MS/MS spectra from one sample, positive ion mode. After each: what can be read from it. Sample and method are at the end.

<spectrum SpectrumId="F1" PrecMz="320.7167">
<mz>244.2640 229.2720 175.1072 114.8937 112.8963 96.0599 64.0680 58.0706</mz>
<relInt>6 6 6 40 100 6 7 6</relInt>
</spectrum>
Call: Reads as inorganic or metal-containing ion. (p = 0.80). RT 1358 s. Energy setting: 35.

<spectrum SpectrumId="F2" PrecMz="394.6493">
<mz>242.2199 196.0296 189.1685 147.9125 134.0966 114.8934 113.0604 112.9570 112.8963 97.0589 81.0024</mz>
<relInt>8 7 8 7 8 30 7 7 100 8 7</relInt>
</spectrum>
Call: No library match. No formula scored well. RT 1359 s. Energy setting: 35.

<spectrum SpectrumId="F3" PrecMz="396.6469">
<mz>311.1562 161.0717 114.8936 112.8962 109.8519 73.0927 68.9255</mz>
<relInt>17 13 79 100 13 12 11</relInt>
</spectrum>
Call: Reads as inorganic or metal-containing ion. (p = 0.65). RT 1359 s. Energy setting: 35.

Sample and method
Organism: Vibrio cholerae
Instrument: Thermo Fusion Orbitrap
Material: bacterial cells
Strain: N16961 background
Method: hilic pos
Sample: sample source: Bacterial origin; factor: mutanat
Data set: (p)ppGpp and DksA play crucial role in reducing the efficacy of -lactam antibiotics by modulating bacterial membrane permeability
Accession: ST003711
